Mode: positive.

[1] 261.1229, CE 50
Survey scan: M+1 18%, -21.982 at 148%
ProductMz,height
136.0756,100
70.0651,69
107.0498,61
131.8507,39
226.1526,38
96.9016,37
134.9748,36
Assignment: [M+H]+ of C14H16N2O3; probably cyclo(tyrosyl-prolyl), O=C1NC(Cc2ccc(O)cc2)C(=O)N2CCCC12 or a near isomer. Class: Carboxylic acids and derivatives. Estimated probability 0.90. Retention time: 27 s.
Peak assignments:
- 136.0756 = C8H10NO+
- 107.0498 = C7H7O+
- 70.0651 = C4H8N+
Ranked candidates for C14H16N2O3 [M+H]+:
- cyclo(tyrosyl-prolyl), O=C1NC(Cc2ccc(O)cc2)C(=O)N2CCCC12 (46%)
- none of these (54%)

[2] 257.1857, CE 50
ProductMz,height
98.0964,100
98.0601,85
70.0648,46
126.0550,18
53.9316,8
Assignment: Ion formula probably C13H25N2O3+. Estimated probability 0.83. The spectrum may be mixed. Retention time: 27 s.
Peak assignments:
- 126.0550 = C6H8NO2+
- 98.0964 = C6H12N+
- 98.0601 = C5H8NO+
- 70.0648 = C4H8N+

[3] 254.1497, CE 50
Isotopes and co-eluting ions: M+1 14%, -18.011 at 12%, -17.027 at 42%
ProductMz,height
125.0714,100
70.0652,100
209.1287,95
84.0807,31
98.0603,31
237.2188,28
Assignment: Ion formula probably C12H20N3O3+. Estimated probability 0.54. Retention time: 27 s.
Peak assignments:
- 209.1287 = C11H17N2O2+
- 125.0714 = C6H9N2O+
- 98.0603 = C5H8NO+
- 84.0807 = C5H10N+
- 70.0652 = C4H8N+

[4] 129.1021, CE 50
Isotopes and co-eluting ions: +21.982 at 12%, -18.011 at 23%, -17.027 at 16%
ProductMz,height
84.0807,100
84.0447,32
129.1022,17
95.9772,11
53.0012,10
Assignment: Likely formula C6H12N2O ([M+H]+, ion C6H13N2O+). Class: Carboxylic acids and derivatives. Estimated probability 0.86. Retention time: 27 s.
Peak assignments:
- 129.1022 = C6H13N2O+ (precursor)
- 84.0807 = C5H10N+
- 84.0447 = C4H6NO+
- 53.0012 = C3HO+
Ranked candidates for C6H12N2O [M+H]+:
- NC1CCCCNC1=O (18%)
- none of these (82%)

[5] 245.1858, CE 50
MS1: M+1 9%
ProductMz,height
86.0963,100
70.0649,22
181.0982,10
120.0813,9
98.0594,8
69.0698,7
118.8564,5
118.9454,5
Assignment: [M+H]+ of C12H24N2O3; a weak lead is H-Leu-Ile-OH, CCC(C)C(NC(=O)C(N)CC(C)C)C(=O)O or something close to it. Class: Carboxylic acids and derivatives. Estimated probability 0.57. Retention time: 27 s.
Peak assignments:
- 120.0813 = C8H10N+
- 98.0594 = C5H8NO+
- 86.0963 = C5H12N+
- 70.0649 = C4H8N+
- 69.0698 = C5H9+

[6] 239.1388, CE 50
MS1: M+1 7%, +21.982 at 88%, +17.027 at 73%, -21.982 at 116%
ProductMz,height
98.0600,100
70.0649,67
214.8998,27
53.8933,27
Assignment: The ion is C12H19N2O3+. This scan alone may not settle the call. Estimated probability 0.97. Retention time: 26 s.
Peak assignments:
- 98.0600 = C5H8NO+
- 70.0649 = C4H8N+

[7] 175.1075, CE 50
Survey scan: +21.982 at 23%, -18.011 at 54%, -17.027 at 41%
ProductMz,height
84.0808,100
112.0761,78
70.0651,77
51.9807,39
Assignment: Likely formula C7H14N2O3 ([M+H]+, ion C7H15N2O3+). Class: Carboxylic acids and derivatives. Estimated probability 0.85. Retention time: 27 s.
Peak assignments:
- 112.0761 = C6H10NO+
- 84.0808 = C5H10N+
- 70.0651 = C4H8N+

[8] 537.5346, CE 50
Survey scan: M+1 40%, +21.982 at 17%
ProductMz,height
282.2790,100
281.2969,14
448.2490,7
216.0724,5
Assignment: Likely formula C34H68N2O2 ([M+H]+, ion C34H69N2O2+). Class: Fatty Acyls. Estimated probability 0.82. Retention time: 27 s.
Peak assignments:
- 282.2790 = C18H36NO+
Ranked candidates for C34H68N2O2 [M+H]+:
- N-[2-(hexadecanoylamino)ethyl]hexadecanamide, CCCCCCCCCCCCCCCC(=O)NCCNC(=O)CCCCCCCCCCCCCCC (47%)
- 2-hexyl-N-[2-(2-hexyldecanoylamino)ethyl]decanamide, CCCCCCCCC(CCCCCC)C(=O)NCCNC(=O)C(CCCCCC)CCCCCCCC (9%)
- none of these (44%)

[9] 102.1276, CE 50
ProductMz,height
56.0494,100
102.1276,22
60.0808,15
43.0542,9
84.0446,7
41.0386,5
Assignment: Likely formula C6H15N ([M+H]+, ion C6H16N+). The spectrum may be mixed. Retention time: 24 s.

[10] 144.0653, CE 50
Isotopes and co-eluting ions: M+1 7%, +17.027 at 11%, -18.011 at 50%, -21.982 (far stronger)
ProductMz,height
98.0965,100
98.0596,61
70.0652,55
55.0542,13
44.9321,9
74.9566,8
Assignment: Likely formula C6H9NO3 ([M+H]+, ion C6H10NO3+). Estimated probability 0.75. Retention time: 25 s.
Peak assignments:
- 98.0596 = C5H8NO+
- 70.0652 = C4H8N+
- 55.0542 = C4H7+

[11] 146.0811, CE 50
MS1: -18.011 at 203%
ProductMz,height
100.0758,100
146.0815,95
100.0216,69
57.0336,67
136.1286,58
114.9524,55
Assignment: Likely formula C6H11NO3 ([M+H]+, ion C6H12NO3+). Retention time: 24 s.

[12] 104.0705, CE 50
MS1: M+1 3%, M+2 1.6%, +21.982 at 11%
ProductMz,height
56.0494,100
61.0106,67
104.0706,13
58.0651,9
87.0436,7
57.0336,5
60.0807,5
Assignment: Likely formula C4H9NO2 ([M+H]+, ion C4H10NO2+). Estimated probability 0.86. Retention time: 28 s.
Peak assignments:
- 104.0706 = C4H10NO2+ (precursor)
- 87.0436 = C4H7O2+
- 60.0807 = C3H10N+
- 58.0651 = C3H8N+
- 57.0336 = C3H5O+
- 56.0494 = C3H6N+
Ranked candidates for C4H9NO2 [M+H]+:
- (3-aminooxetan-3-yl)methanol, NC1(CO)COC1 (11%)
- none of these (89%)

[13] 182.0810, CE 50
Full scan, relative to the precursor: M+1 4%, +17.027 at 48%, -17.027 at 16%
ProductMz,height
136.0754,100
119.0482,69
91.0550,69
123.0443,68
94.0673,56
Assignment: Likely formula C9H11NO3 ([M+H]+, ion C9H12NO3+). This scan alone may not settle the call. Estimated probability 0.78. Retention time: 25 s.
Peak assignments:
- 136.0754 = C8H10NO+
- 123.0443 = C7H7O2+
- 119.0482 = C8H7O+
- 91.0550 = C7H7+
Ranked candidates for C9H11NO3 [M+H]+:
- Tyrosine, NC(Cc1ccc(O)cc1)C(=O)O (39%)
- o-Tyrosine, NC(Cc1ccccc1O)C(=O)O (3%)
- 3-Hydroxyphenylalanine, NC(Cc1cccc(O)c1)C(=O)O (3%)
- none of these (55%)

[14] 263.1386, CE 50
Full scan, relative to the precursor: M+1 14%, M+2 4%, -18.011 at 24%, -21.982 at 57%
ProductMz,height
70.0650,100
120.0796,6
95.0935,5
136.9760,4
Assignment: Ion formula probably C14H19N2O3+. Estimated probability 0.80. Retention time: 24 s.
Peak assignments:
- 70.0650 = C4H8N+
Ranked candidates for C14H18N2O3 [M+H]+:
- Prolylyphenylalanine, O=C(O)C(Cc1ccccc1)NC(=O)C1CCCN1 (42%)
- none of these (58%)

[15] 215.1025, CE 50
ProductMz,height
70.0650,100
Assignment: Likely formula C9H14N2O4 ([M+H]+, ion C9H15N2O4+). Class: Carboxylic acids and derivatives. Estimated probability 0.88. The spectrum may be mixed. Retention time: 24 s.
Peak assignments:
- 70.0650 = C4H8N+

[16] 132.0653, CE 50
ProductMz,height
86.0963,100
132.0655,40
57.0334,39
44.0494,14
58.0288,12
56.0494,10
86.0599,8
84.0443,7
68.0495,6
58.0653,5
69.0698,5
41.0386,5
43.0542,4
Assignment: The ion is C5H10NO3+. The spectrum may be mixed. Retention time: 26 s.

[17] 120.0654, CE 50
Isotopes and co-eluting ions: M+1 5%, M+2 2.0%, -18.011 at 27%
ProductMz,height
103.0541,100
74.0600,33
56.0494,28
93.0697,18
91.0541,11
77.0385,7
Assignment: The ion is C4H10NO3+. Retention time: 26 s.

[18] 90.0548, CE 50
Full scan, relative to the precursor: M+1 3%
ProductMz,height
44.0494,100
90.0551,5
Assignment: [M+H]+ of C3H7NO2; best candidate, uncertain: Alanine, CC(N)C(=O)O. Class: Carboxylic acids and derivatives. Estimated probability 0.51. Retention time: 26 s.
Peak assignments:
- 90.0551 = C3H8NO2+ (precursor)
- 44.0494 = C2H6N+
Ranked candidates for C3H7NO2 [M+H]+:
- Alanine, CC(N)C(=O)O (51%)
- Sarcosine, CNCC(=O)O (13%)
- none of these (36%)

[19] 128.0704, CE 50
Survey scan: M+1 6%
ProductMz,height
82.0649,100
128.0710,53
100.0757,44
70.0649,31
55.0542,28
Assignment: Likely formula C6H9NO2 ([M+H]+, ion C6H10NO2+). Estimated probability 0.79. Retention time: 25 s.
Peak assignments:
- 128.0710 = C6H10NO2+ (precursor)
- 100.0757 = C5H10NO+
- 82.0649 = C5H8N+
- 70.0649 = C4H8N+
- 55.0542 = C4H7+

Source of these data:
Source: Escherichia coli
Instrument: Thermo Orbitrap Exploris 240
This injection: strain: clinical isolate; material: culture supernatant; time: 4 h; treatment: untreated growth control
Title: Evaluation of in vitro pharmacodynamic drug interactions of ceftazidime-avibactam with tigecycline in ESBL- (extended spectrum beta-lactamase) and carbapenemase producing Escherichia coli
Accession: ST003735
